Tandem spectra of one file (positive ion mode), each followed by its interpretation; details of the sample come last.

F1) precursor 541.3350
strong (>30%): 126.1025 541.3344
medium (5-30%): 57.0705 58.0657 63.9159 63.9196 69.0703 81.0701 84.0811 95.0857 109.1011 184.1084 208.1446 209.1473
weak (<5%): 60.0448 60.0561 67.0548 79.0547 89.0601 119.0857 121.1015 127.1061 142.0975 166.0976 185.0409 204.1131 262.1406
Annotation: Small ions: 121.1015 C9H13+, 109.1011 C8H13+, 95.0857 C7H11+, 84.0811 C5H10N+, 81.0701 C6H9+, 69.0703 C5H9+, 58.0657 C3H8N+, 57.0705 C4H9+. Often a marker: 84.0811 (lysine or pipecolate immonium); isomers are possible. Observed at 403 s.

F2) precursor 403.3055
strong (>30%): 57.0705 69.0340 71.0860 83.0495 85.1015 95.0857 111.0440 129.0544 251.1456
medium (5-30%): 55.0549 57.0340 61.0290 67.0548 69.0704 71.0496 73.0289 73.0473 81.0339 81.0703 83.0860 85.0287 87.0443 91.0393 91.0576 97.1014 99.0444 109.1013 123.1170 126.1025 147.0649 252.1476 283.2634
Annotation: Small ions: 129.0544 C6H9O3+, 123.1170 C9H15+, 111.0440 C6H7O2+, 109.1013 C8H13+, 99.0444 C5H7O2+, 97.1014 C7H13+, 95.0857 C7H11+, 91.0393 C3H7O3+, 87.0443 C4H7O2+, 85.1015 C6H13+, 85.0287 C4H5O2+, 83.0860 C6H11+, 83.0495 C5H7O+, 81.0703 C6H9+, 81.0339 C5H5O+, 73.0289 C3H5O2+, 71.0860 C5H11+, 71.0496 C4H7O+, 69.0704 C5H9+, 69.0340 C4H5O+, 67.0548 C5H7+, 61.0290 C2H5O2+, 57.0705 C4H9+, 57.0340 C3H5O+, 55.0549 C4H7+. Observed at 402 s.

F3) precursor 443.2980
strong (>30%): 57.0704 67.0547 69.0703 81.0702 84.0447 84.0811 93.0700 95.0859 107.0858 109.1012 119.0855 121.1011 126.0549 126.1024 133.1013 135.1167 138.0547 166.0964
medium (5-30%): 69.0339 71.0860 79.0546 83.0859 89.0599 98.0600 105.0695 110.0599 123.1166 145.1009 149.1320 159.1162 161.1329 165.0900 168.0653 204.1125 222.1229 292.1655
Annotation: Small ions: 161.1329 C12H17+, 145.1009 C11H13+, 135.1167 C10H15+, 133.1013 C10H13+, 126.0549 C6H8NO2+, 123.1166 C9H15+, 121.1011 C9H13+, 119.0855 C9H11+, 110.0599 C6H8NO+, 109.1012 C8H13+, 107.0858 C8H11+, 105.0695 C8H9+, 98.0600 C5H8NO+, 95.0859 C7H11+, 93.0700 C7H9+, 89.0599 C4H9O2+, 84.0811 C5H10N+, 84.0447 C4H6NO+, 83.0859 C6H11+, 81.0702 C6H9+, 79.0546 C6H7+, 71.0860 C5H11+, 69.0703 C5H9+, 69.0339 C4H5O+, 67.0547 C5H7+, 57.0704 C4H9+. Often a marker: 84.0811 (lysine or pipecolate immonium), 84.0447 (glutamate or glutamine fragment); isomers are possible. Observed at 399 s.

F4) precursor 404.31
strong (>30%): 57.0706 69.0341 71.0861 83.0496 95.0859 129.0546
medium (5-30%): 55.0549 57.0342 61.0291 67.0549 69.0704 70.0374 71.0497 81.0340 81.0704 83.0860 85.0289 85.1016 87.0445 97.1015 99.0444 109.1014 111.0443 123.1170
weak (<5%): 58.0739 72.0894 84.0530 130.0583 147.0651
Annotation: Best ion formula, uncertain: C22H43O6+. The selected precursor is its M+1 isotope peak. Observed at 399 s.

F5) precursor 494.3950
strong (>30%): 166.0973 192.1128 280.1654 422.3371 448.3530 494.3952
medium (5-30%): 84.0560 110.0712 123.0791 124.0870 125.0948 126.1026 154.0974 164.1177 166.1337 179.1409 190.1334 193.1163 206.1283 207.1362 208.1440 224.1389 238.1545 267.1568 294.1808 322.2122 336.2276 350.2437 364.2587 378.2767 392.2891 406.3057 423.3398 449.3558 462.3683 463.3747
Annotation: Small ions: 166.1337 C9H16N3+, 166.0973 C8H12N3O+, 154.0974 C7H12N3O+, 124.0870 C6H10N3+, 110.0712 C5H8N3+, 84.0560 C3H6N3+. Observed at 400 s.

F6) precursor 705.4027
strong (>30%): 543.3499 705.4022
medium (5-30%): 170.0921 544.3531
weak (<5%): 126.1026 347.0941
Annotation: Small ions: 170.0921 C7H12N3O2+. Observed at 404 s.

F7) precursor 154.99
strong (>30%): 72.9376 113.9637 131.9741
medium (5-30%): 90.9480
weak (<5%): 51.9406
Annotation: Reads as inorganic or metal-containing ion. Observed at 401 s.

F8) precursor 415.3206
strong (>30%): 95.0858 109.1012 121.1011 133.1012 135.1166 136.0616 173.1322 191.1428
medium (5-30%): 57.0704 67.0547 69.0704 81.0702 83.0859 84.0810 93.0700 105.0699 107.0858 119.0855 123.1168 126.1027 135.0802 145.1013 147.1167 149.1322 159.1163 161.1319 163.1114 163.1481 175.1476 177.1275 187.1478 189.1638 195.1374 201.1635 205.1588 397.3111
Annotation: Small ions: 173.1322 C13H17+, 163.1481 C12H19+, 149.1322 C11H17+, 147.1167 C11H15+, 145.1013 C11H13+, 136.0616 C5H6N5+, 135.1166 C10H15+, 133.1012 C10H13+, 123.1168 C9H15+, 121.1011 C9H13+, 119.0855 C9H11+, 109.1012 C8H13+, 107.0858 C8H11+, 105.0699 C8H9+, 95.0858 C7H11+, 93.0700 C7H9+, 84.0810 C5H10N+, 83.0859 C6H11+, 81.0702 C6H9+, 69.0704 C5H9+, 67.0547 C5H7+, 57.0704 C4H9+. Often a marker: 136.0616 (protonated adenine); isomers are possible. Observed at 400 s.

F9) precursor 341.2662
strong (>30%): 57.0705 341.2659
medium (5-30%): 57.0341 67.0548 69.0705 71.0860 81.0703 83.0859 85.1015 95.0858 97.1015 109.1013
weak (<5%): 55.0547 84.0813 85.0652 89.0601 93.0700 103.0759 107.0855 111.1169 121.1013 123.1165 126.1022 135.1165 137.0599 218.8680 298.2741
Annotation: Small ions: 123.1165 C9H15+, 111.1169 C8H15+, 109.1013 C8H13+, 97.1015 C7H13+, 95.0858 C7H11+, 89.0601 C4H9O2+, 85.1015 C6H13+, 84.0813 C5H10N+, 83.0859 C6H11+, 81.0703 C6H9+, 71.0860 C5H11+, 69.0705 C5H9+, 67.0548 C5H7+, 57.0705 C4H9+, 57.0341 C3H5O+, 55.0547 C4H7+. Observed at 406 s.

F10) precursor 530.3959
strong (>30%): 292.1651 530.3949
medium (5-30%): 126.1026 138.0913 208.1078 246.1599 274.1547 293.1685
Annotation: Small ions: 138.0913 C8H12NO+. Observed at 407 s.

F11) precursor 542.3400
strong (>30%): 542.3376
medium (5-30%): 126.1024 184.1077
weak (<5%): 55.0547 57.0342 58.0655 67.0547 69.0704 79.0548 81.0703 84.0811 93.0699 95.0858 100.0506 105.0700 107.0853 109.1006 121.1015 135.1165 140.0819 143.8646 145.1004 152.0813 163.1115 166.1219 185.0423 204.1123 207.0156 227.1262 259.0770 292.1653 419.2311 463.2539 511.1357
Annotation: Small ions: 140.0819 C6H10N3O+, 135.1165 C10H15+, 121.1015 C9H13+, 107.0853 C8H11+, 105.0700 C8H9+, 100.0506 C3H6N3O+, 95.0858 C7H11+, 93.0699 C7H9+, 84.0811 C5H10N+, 81.0703 C6H9+, 79.0548 C6H7+, 69.0704 C5H9+, 67.0547 C5H7+, 58.0655 C3H8N+, 55.0547 C4H7+. Often a marker: 84.0811 (lysine or pipecolate immonium); isomers are possible. Observed at 401 s.

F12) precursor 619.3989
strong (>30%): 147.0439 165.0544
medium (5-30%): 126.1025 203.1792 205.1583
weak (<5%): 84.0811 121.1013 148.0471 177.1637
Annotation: Unknown. Observed at 406 s.

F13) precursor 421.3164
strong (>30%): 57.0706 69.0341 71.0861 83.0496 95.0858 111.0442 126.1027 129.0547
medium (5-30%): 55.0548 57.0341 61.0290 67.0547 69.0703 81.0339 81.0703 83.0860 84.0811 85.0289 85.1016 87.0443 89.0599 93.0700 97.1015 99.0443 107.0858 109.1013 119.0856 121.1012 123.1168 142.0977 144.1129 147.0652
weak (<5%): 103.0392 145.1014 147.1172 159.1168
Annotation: Small ions: 144.1129 C6H14N3O+, 142.0977 C6H12N3O+, 129.0547 C6H9O3+, 123.1168 C9H15+, 121.1012 C9H13+, 119.0856 C9H11+, 111.0442 C6H7O2+, 109.1013 C8H13+, 107.0858 C8H11+, 99.0443 C5H7O2+, 97.1015 C7H13+, 95.0858 C7H11+, 93.0700 C7H9+, 89.0599 C4H9O2+, 87.0443 C4H7O2+, 85.1016 C6H13+, 85.0289 C4H5O2+, 84.0811 C5H10N+, 83.0860 C6H11+, 83.0496 C5H7O+, 81.0703 C6H9+, 81.0339 C5H5O+, 71.0861 C5H11+, 69.0703 C5H9+, 69.0341 C4H5O+, 67.0547 C5H7+, 61.0290 C2H5O2+, 57.0341 C3H5O+, 55.0548 C4H7+. Observed at 399 s.

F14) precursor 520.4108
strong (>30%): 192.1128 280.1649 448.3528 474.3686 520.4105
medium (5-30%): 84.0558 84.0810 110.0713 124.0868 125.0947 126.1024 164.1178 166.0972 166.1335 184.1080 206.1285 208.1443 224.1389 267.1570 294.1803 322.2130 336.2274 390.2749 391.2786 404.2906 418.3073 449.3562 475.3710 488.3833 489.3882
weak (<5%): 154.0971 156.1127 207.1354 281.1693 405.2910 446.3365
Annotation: Small ions: 166.1335 C9H16N3+, 166.0972 C8H12N3O+, 164.1178 C9H14N3+, 124.0868 C6H10N3+, 110.0713 C5H8N3+, 84.0810 C5H10N+, 84.0558 C3H6N3+. Observed at 401 s.

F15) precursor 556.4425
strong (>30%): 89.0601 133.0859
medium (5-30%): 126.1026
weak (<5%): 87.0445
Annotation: Small ions: 133.0859 C6H13O3+, 89.0601 C4H9O2+. Often a marker: 133.0859 (polyethylene glycol unit), 89.0601 (polyethylene glycol unit); isomers are possible. Observed at 398 s.

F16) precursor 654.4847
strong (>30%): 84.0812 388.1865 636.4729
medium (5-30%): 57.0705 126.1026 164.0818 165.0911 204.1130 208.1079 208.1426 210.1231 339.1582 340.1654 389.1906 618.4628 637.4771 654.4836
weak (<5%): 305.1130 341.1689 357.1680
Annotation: Small ions: 84.0812 C5H10N+, 57.0705 C4H9+. Often a marker: 84.0812 (lysine or pipecolate immonium); isomers are possible. Observed at 404 s.

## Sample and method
Organism or sample type: Euphorbiaceae
Instrument: Q-Exactive Plus
Preparation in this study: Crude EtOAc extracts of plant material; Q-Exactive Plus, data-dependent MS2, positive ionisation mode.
Material: plant crude extract
Method: Q-Exactive Plus, ddMS2, positive mode
Extract: ethyl acetate
Setting: New Caledonia
Study: New Caledonian Euphorbiaceae part1
